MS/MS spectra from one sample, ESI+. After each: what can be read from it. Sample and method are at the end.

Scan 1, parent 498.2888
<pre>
  59.050 / 4 <C3H7O+>
  69.070 / 2
  81.070 / 5 <C6H9+>
  83.086 / 2
  87.044 / 30 <C4H7O2+>
  95.086 / 5 <C7H11+>
  107.086 / 3
  109.101 / 5 <C8H13+>
  119.086 / 3
  121.101 / 3
  123.117 / 6 <C9H15+>
  126.022 / 21 <C2H8NO3S+>
  135.117 / 3
  147.117 / 4
  149.096 / 3
  159.119 / 3
  165.091 / 100 <C10H13O2+>
  166.095 / 12
  184.076 / 2
  208.065 / 3
  209.133 / 2
  221.193 / 2
  337.252 / 5 <C24H33O+>
  346.205 / 11 <C17H32NO4S+>
  447.346 / 3
  462.268 / 6 <C26H40NO4S+>
  463.272 / 3
  464.283 / 6
</pre>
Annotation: C26H44NO6S+; most likely C26H43NO6S as [M+H]+. No structure assigned. Class: Prenol lipids. Estimated probability 0.84. Retention 4.9 min.
Candidates for C26H43NO6S [M+H]+, with the chance of each: 0.15 Cc1c(C)c2c(c(C)c1O)CCC(C)(CCCC(C)CCCC(C)C(=O)NCCS(=O)(=O)O)O2 (in silico); 0.85 other

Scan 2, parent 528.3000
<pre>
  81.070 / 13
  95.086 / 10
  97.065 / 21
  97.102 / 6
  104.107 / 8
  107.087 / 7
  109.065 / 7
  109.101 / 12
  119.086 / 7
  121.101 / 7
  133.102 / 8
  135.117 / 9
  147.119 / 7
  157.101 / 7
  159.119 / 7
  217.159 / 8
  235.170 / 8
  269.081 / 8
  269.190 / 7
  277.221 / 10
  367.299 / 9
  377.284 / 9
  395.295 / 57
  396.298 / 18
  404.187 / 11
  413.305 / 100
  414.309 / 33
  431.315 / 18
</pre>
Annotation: C27H46NO7S+; most likely C27H42O7S as [M+NH4]+. No structure assigned. Retention 5.0 min.

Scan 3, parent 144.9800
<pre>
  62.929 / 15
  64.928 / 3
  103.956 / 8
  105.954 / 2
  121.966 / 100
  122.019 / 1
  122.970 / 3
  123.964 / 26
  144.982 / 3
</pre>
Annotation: Reads as inorganic or metal-containing ion. Estimated probability 0.80. Retention 5.0 min.

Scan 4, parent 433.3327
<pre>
  81.070 / 36 <C6H9+>
  93.070 / 15 <C7H9+>
  95.085 / 48 <C7H11+>
  107.086 / 33 <C8H11+>
  109.101 / 34 <C8H13+>
  119.086 / 100 <C9H11+>
  120.089 / 35
  121.101 / 28 <C9H13+>
  126.022 / 19
  133.101 / 20 <C10H13+>
  135.081 / 29 <C9H11O+>
  135.117 / 36 <C10H15+>
  136.084 / 13
  147.117 / 28 <C11H15+>
  149.133 / 28 <C11H17+>
  159.119 / 14
  161.132 / 35 <C12H17+>
  163.148 / 16 <C12H19+>
  165.091 / 32 <C10H13O2+>
  175.148 / 24 <C13H19+>
  189.164 / 17 <C14H21+>
  201.164 / 19 <C15H21+>
  215.179 / 23 <C16H23+>
  243.211 / 15 <C18H27+>
  357.279 / 49 <C24H37O2+>
  358.282 / 13
  415.321 / 84 <C27H43O3+>
  416.324 / 30
</pre>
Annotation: Tentative composition C27H45O4+. A better scan would help confirm this. Estimated probability 0.84. Retention 5.0 min.

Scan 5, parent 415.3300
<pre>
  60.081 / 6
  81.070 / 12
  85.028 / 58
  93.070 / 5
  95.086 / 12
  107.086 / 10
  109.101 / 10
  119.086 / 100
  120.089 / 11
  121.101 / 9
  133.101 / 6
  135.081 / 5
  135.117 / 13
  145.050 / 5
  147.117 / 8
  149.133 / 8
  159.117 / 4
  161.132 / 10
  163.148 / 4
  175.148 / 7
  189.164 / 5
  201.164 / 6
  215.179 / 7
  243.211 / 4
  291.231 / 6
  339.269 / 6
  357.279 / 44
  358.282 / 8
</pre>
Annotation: Fragments with one fitting formula: 161.132 C12H17+, 149.133 C11H17+, 147.117 C11H15+, 135.117 C10H15+, 133.101 C10H13+, 121.101 C9H13+, 119.086 C9H11+, 109.101 C8H13+, 107.086 C8H11+, 95.086 C7H11+, 93.070 C7H9+, 85.028 C4H5O2+, 81.070 C6H9+, 60.081 C3H10N+. Ranked ion formulas (unconfirmed): C26H43N2O2+ (96% of fragment height). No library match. Retention 5.0 min.

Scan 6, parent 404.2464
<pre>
  55.055 / 3
  67.055 / 9 <C5H7+>
  69.070 / 7 <C5H9+>
  79.054 / 2
  81.070 / 21 <C6H9+>
  83.086 / 8 <C6H11+>
  93.070 / 3
  95.086 / 25 <C7H11+>
  96.089 / 2
  97.101 / 7 <C7H13+>
  107.086 / 3
  109.101 / 10 <C8H13+>
  111.117 / 3
  121.101 / 7 <C9H13+>
  123.117 / 5 <C9H15+>
  126.022 / 40 <C2H8NO3S+>
  135.117 / 6 <C10H15+>
  137.133 / 4
  149.132 / 3
  151.148 / 2
  233.227 / 2
  251.236 / 3
  261.221 / 2
  279.231 / 100 <C18H31O2+>
  280.235 / 22
  311.163 / 3
  386.235 / 2
  404.246 / 12 <C20H38NO5S+ (precursor)>
</pre>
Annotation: Tentative composition C20H38NO5S+. Estimated probability 0.68. Retention 5.0 min.

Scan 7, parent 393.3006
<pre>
  81.070 / 25 <C6H9+>
  85.028 / 25 <C4H5O2+>
  93.070 / 14 <C7H9+>
  95.086 / 24 <C7H11+>
  107.086 / 17 <C8H11+>
  109.101 / 18 <C8H13+>
  110.071 / 12
  121.101 / 18 <C9H13+>
  133.102 / 12 <C10H13+>
  135.117 / 21 <C10H15+>
  145.101 / 9 <C11H13+>
  147.117 / 14 <C11H15+>
  149.023 / 15 <C8H5O3+>
  149.133 / 17 <C11H17+>
  150.027 / 10
  156.077 / 12
  161.132 / 12 <C12H17+>
  163.148 / 11 <C12H19+>
  175.148 / 15 <C13H19+>
  195.139 / 12 <C12H19O2+>
  201.164 / 9 <C15H21+>
  215.179 / 17 <C16H23+>
  221.154 / 9 <C14H21O2+>
  247.173 / 10
  321.257 / 10 <C24H33+>
  339.268 / 10 <C24H35O+>
  357.279 / 100 <C24H37O2+>
  358.282 / 44
</pre>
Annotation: C24H41O4+; most likely C24H40O4 as [M+H]+. No structure assigned. Class: Steroids and steroid derivatives. Estimated probability 0.93. Retention 5.0 min.
Candidates, with the chance of each: 0.07 Hyodeoxycholic acid, CC(CCC(=O)O)C1CCC2C3CC(O)C4CC(O)CCC4(C)C3CCC12C as [M+H]+; 0.06 1beta,3alpha-Dihydroxy-5beta-cholan-24-oic Acid, CC(CCC(=O)O)C1CCC2C3CCC4CC(O)CC(O)C4(C)C3CCC12C as [M+H]+; 0.06 Deoxycholic acid, CC(CCC(=O)O)C1CCC2C3CCC4CC(O)CCC4(C)C3CC(O)C12C as [M+H]+; 0.06 CC(CCC(=O)O)C1CCC(C)C2C(O)CC3CC(O)CCC3(C)C2CC(O)C1 as [M+H-H2O]+; 0.05 CC(CCC(=O)O)C1CCC2C3CCC4CC(O)CCC4(C)C3C(O)CC12C as [M+H]+; 0.70 other

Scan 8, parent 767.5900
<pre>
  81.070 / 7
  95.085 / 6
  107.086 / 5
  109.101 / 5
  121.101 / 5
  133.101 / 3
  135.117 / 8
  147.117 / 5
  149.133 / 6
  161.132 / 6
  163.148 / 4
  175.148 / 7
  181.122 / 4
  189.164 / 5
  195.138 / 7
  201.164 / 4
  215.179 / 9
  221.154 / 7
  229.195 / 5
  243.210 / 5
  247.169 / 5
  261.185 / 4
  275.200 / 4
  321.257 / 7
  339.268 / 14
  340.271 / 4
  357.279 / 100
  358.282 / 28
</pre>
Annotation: Fragments with one fitting formula: 161.132 C12H17+, 149.133 C11H17+, 147.117 C11H15+, 135.117 C10H15+, 121.101 C9H13+, 95.085 C7H11+, 81.070 C6H9+. No formula scored well. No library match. Retention 5.0 min.

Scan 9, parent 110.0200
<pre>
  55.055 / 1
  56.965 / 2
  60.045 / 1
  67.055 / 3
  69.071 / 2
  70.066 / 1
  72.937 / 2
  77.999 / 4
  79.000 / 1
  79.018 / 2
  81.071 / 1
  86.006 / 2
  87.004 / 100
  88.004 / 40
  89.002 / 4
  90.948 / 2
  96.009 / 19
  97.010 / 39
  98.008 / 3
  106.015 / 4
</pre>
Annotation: Probably not a sample metabolite as such: magnesium adduct ion, MgC2H4N3O+. A better scan would help confirm this. Estimated probability 0.89. Retention 5.0 min.

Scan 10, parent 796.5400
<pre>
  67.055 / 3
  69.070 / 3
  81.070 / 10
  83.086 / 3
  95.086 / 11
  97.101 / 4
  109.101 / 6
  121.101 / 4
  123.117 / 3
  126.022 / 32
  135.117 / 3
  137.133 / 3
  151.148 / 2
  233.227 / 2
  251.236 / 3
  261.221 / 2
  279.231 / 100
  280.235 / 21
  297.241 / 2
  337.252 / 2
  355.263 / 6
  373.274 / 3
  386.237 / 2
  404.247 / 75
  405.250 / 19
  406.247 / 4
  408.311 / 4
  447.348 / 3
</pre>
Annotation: Fragments with one fitting formula: 109.101 C8H13+, 95.086 C7H11+, 81.070 C6H9+. No formula scored well. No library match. Retention 5.0 min.

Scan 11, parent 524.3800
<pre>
  75.027 / 100 <C3H7S+>
  81.070 / 17 <C6H9+>
  86.096 / 11 <C5H12N+>
  92.053 / 33 <C3H10NS+>
  95.086 / 19 <C7H11+>
  104.107 / 38 <C5H14NO+>
  107.086 / 17 <C8H11+>
  109.101 / 19 <C8H13+>
  121.101 / 12 <C9H13+>
  126.024 / 16
  133.103 / 12
  135.117 / 11 <C10H15+>
  145.101 / 15 <C11H13+>
  147.117 / 15 <C11H15+>
  149.096 / 40 <C10H13O+>
  159.117 / 19 <C12H15+>
  161.133 / 12 <C12H17+>
  173.133 / 11 <C13H17+>
  184.073 / 27 <C9H12O4+•>
  213.164 / 12 <C16H21+>
  216.142 / 10 <C11H22NOS+>
  227.180 / 11 <C17H23+>
  253.195 / 20 <C19H25+>
  257.114 / 13
  379.300 / 17 <C27H39O+>
  470.345 / 52 <C30H48NOS+>
  471.349 / 21
  488.356 / 15 <C30H50NO2S+>
</pre>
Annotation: Tentative composition C30H54NO4S+. A better scan would help confirm this. Estimated probability 0.71. Retention 5.1 min.
Candidates for C30H53NO4S [M+H]+, with the chance of each: 0.14 CSCCNC(=O)C(C)CCCC(C)C1CCC2C3C(O)CC4CC(O)CCC4(C)C3CC(O)C12C (in silico); 0.86 other

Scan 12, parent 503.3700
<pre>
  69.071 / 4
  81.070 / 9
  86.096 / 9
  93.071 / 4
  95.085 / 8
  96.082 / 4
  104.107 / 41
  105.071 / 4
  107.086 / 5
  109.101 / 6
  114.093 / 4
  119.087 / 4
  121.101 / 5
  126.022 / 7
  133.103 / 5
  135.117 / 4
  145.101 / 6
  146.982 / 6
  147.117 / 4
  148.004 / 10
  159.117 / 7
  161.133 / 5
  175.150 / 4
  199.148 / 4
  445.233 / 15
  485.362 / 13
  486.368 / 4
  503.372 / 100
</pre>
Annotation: Neutral losses: H2O to 485.362. Fragments with one fitting formula: 161.133 C12H17+, 159.117 C12H15+, 147.117 C11H15+, 145.101 C11H13+, 135.117 C10H15+, 121.101 C9H13+, 119.087 C9H11+, 109.101 C8H13+, 107.086 C8H11+, 105.071 C8H9+, 104.107 C5H14NO+, 96.082 C6H10N+, 95.085 C7H11+, 93.071 C7H9+, 86.096 C5H12N+, 81.070 C6H9+, 69.071 C5H9+. No formula scored well. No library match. Retention 5.1 min.

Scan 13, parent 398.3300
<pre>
  60.081 / 13 <C3H10N+>
  69.070 / 3
  81.070 / 8 <C6H9+>
  83.086 / 4
  85.028 / 100 <C4H5O2+>
  86.032 / 6
  93.070 / 3
  95.085 / 10 <C7H11+>
  97.101 / 4
  107.086 / 6 <C8H11+>
  109.101 / 6 <C8H13+>
  119.086 / 3
  121.101 / 6 <C9H13+>
  133.101 / 4 <C10H13+>
  135.117 / 7 <C10H15+>
  144.102 / 3
  147.117 / 6 <C11H15+>
  149.133 / 5 <C11H17+>
  159.117 / 3
  161.132 / 6 <C12H17+>
  163.148 / 3
  175.148 / 5 <C13H19+>
  189.164 / 5 <C14H21+>
  201.164 / 4
  203.180 / 4
  215.179 / 6 <C16H23+>
  243.211 / 3
  398.326 / 39 <C23H44NO4+ (precursor)>
</pre>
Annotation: Tentative composition C23H44NO4+. Estimated probability 0.80. Retention 5.1 min.

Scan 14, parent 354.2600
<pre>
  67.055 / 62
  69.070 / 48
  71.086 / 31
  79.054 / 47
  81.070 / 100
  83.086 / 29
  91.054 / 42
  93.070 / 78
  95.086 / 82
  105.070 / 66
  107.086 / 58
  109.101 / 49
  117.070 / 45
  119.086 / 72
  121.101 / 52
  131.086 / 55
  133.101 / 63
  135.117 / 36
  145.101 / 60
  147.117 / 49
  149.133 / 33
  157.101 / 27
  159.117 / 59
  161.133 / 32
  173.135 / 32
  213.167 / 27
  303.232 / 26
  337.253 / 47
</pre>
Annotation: Fragments with one fitting formula: 161.133 C12H17+, 149.133 C11H17+, 147.117 C11H15+, 145.101 C11H13+, 135.117 C10H15+, 133.101 C10H13+, 131.086 C10H11+, 121.101 C9H13+, 119.086 C9H11+, 117.070 C9H9+, 109.101 C8H13+, 107.086 C8H11+, 105.070 C8H9+, 95.086 C7H11+, 93.070 C7H9+, 91.054 C7H7+, 83.086 C6H11+, 81.070 C6H9+, 79.054 C6H7+, 71.086 C5H11+, 69.070 C5H9+, 67.055 C5H7+. No formula scored well. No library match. Retention 5.1 min.

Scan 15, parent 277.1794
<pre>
  57.070 / 64 <C4H9+>
  67.055 / 43 <C5H7+>
  69.070 / 21 <C5H9+>
  79.054 / 22 <C6H7+>
  81.070 / 66 <C6H9+>
  83.086 / 14 <C6H11+>
  91.055 / 28 <C7H7+>
  93.070 / 49 <C7H9+>
  95.086 / 64 <C7H11+>
  105.070 / 22 <C8H9+>
  107.086 / 31 <C8H11+>
  109.101 / 39 <C8H13+>
  117.070 / 16 <C9H9+>
  119.086 / 16 <C9H11+>
  121.101 / 37 <C9H13+>
  123.117 / 16 <C9H15+>
  133.101 / 21 <C10H13+>
  135.117 / 31 <C10H15+>
  137.060 / 33 <C8H9O2+>
  137.134 / 12
  147.044 / 69 <C9H7O2+>
  147.117 / 16 <C11H15+>
  149.133 / 16 <C11H17+>
  165.055 / 100 <C9H9O3+>
  203.107 / 18 <C13H15O2+>
  221.117 / 42 <C13H17O3+>
  233.132 / 16
  236.237 / 63
</pre>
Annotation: Tentatively 3,5-Di-tert-butyl-4-hydroxycinnamic acid, (E)-, CC(C)(C)c1cc(C=CC(=O)O)cc(C(C)(C)C)c1O (C17H24O3, [M+H]+). Estimated probability 0.67. Retention 5.1 min.
Candidates for C17H24O3 [M+H]+, with the chance of each: 0.67 3,5-Di-tert-butyl-4-hydroxycinnamic acid, (E)-, CC(C)(C)c1cc(C=CC(=O)O)cc(C(C)(C)C)c1O; 0.05 1-(3,5-ditert-butyl-4-hydroxyphenyl)propane-1,2-dione, CC(=O)C(=O)c1cc(C(C)(C)C)c(O)c(C(C)(C)C)c1; 0.04 3-(2,3-ditert-butyl-4-hydroxyphenyl)prop-2-enoic acid, CC(C)(C)c1c(O)ccc(C=CC(=O)O)c1C(C)(C)C; 0.24 other

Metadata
Source: Mus musculus
Acquired on: Q Exactive
Sample metadata: medium: high-fat diet; method: RPLC positive mode Q Exactive; genotype: Ldlr knockout; treatment: air (control); material: feces; time: age 10.5 weeks; health: healthy
Title: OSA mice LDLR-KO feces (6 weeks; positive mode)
